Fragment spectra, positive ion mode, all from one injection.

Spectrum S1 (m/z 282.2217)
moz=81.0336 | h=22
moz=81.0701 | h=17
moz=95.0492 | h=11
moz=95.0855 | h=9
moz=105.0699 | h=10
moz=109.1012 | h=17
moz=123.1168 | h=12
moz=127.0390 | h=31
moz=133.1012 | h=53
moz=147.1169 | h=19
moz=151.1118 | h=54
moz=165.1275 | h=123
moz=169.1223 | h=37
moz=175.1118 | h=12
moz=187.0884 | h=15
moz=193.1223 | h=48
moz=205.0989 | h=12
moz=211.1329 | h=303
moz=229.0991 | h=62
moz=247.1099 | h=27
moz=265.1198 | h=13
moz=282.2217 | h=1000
Low-mass fragments fit 147.1169 C11H15+, 133.1012 C10H13+, 109.1012 C8H13+, 81.0701 C6H9+, 81.0336 C5H5O+. tR 486 s.

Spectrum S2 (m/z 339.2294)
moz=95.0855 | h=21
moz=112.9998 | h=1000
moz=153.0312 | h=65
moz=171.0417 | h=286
Ranked ion formulas (unconfirmed): C16H36O5P+ (93% of fragment height); C21H32NaO2+ (93% of fragment height). tR 611 s.

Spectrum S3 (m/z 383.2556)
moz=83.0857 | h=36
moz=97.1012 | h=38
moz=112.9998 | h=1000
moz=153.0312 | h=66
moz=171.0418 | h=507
Ranked ion formulas (unconfirmed): C18H40O6P+ (100% of fragment height); C23H36NaO3+ (100% of fragment height). The first would be C18H39O6P as [M+H]+. Assuming C18H40O6P+: peaks explained: 171.0418 C4H12O5P+, 153.0312 C4H10O4P+, 112.9998 CH6O4P+. tR 572 s.

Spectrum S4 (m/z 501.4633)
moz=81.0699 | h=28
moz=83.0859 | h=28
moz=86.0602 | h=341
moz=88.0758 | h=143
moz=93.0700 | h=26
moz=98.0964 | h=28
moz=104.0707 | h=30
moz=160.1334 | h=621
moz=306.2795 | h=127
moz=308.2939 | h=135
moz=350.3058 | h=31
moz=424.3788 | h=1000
Ranked ion formulas (unconfirmed): C29H61N2O4+ (77% of fragment height). Low-mass fragments fit 160.1334 C8H18NO2+, 88.0758 C4H10NO+, 86.0602 C4H8NO+. tR 731 s.

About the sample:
Source given for the study: environmental samples
Acquired on: Q Exactive
Study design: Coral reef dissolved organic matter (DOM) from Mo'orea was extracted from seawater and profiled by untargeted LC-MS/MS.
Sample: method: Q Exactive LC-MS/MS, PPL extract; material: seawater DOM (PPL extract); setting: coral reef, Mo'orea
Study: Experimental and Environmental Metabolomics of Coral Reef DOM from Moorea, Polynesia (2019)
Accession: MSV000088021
